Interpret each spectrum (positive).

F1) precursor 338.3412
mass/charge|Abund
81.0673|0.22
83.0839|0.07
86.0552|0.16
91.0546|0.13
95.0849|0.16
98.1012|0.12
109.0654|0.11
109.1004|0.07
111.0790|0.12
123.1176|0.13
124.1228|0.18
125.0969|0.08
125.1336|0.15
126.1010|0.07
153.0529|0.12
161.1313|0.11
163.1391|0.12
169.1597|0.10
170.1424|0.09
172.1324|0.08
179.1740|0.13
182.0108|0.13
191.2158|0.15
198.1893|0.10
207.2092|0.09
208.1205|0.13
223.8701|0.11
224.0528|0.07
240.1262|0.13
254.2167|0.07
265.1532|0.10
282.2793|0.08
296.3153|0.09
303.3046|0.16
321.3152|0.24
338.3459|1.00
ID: Precursor loses NH3 to 321.3152, H2O + NH3 to 303.3046, C4H8 to 282.2793. Fragments with one fitting formula: 123.1176 C9H15+, 109.0654 C7H9O+, 91.0546 C7H7+. Elutes at 538 s.

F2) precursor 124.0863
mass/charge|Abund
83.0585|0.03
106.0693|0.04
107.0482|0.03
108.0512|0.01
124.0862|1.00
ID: Tentative composition C6H10N3+. Elutes at 501 s.

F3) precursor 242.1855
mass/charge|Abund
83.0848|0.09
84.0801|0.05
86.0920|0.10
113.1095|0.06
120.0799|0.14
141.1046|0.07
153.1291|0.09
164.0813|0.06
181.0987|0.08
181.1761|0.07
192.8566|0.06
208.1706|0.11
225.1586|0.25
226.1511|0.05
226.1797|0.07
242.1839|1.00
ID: Tentative composition C12H24N3O2+. This scan alone may not settle the call. Elutes at 543 s.

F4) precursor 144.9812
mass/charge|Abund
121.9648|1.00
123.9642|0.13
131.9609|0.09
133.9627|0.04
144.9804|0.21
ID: Reads as inorganic or metal-containing ion. Elutes at 517 s.

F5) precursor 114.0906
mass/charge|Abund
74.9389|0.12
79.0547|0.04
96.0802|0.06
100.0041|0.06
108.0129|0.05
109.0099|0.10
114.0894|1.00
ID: Composition C6H12NO+; not identified further. This scan alone may not settle the call. Elutes at 510 s.

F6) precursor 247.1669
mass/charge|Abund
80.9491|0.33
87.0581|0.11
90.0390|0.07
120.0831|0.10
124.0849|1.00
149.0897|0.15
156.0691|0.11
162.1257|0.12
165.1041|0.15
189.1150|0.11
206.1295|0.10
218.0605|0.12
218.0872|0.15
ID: Tentative composition C16H23O2+. This scan alone may not settle the call. Much of the strong signal is not assigned to this ion. Elutes at 521 s.

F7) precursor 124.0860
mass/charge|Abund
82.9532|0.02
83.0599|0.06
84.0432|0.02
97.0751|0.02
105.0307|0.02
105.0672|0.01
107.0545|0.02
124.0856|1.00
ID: Fragments: 97.0751 C5H9N2+, 83.0599 C4H7N2+. Tentative composition C6H10N3+. Elutes at 557 s.

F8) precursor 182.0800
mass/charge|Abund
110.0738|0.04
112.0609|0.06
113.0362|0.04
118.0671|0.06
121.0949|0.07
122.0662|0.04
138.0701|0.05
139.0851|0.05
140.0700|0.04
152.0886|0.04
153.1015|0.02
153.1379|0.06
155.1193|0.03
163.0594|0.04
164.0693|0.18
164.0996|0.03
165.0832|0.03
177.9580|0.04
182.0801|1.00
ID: Tentative composition C9H12NO3+. This scan alone may not settle the call. Elutes at 529 s.

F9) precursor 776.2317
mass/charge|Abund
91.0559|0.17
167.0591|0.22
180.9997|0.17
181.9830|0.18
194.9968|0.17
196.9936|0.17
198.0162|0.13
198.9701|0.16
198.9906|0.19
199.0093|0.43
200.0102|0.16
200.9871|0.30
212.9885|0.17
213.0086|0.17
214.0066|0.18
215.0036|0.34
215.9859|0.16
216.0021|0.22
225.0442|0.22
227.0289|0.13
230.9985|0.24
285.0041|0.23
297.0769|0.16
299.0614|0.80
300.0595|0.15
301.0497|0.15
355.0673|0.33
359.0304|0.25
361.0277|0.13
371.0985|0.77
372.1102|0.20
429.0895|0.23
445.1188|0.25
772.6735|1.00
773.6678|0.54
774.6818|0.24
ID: Reads as siloxane background ion. This scan alone may not settle the call. Elutes at 504 s.

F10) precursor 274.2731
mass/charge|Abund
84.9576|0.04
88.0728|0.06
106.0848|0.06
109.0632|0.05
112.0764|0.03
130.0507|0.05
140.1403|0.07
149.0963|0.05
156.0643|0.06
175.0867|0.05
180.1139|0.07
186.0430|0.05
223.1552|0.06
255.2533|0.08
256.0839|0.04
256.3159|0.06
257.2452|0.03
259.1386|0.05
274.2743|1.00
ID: Composition C16H36NO2+; not identified further. This scan alone may not settle the call. Elutes at 515 s.

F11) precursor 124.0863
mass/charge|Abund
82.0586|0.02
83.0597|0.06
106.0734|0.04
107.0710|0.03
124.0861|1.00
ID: Tentative composition C6H10N3+. Elutes at 522 s.

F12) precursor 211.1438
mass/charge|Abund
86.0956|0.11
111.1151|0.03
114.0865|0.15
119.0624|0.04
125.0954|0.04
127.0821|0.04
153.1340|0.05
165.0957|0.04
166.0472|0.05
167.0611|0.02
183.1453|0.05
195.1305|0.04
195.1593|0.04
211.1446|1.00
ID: Peaks explained: 125.0954 C8H13O+, 86.0956 C5H12N+. Tentative composition C11H19N2O2+. Elutes at 557 s.

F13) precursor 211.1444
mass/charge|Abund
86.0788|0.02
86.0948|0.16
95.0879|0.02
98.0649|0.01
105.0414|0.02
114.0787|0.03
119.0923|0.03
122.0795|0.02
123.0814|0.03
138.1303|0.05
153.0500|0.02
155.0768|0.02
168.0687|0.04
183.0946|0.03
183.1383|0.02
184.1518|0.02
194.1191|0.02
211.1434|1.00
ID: Fragments: 123.0814 C8H11O+, 86.0948 C5H12N+. Ion C11H19N2O2+, likely [M+H]+ of C11H18N2O2; structure open. Elutes at 524 s.

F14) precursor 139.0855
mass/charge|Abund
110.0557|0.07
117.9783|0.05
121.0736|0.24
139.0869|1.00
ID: Composition C7H11N2O+; not identified further. This scan alone may not settle the call. Elutes at 502 s.

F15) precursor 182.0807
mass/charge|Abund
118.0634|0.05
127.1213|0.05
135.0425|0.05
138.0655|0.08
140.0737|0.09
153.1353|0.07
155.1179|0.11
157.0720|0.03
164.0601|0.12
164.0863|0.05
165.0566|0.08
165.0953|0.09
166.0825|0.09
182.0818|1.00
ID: Composition C9H12NO3+; not identified further. This scan alone may not settle the call. Elutes at 499 s.

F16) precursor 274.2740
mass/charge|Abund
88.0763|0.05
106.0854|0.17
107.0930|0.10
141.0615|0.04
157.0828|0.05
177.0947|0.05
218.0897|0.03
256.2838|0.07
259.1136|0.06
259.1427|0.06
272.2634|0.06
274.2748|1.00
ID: Assigned ions: 106.0854 C4H12NO2+, 88.0763 C4H10NO+. Tentative composition C16H36NO2+. Elutes at 546 s.

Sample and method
Sample origin: Escherichia coli
Instrument: maXis 4G
Preparation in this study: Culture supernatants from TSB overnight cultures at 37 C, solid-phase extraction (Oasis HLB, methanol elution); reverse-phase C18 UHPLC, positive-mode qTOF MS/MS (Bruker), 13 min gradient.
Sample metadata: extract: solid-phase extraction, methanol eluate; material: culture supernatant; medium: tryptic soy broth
Project: AMG Bloom Attack
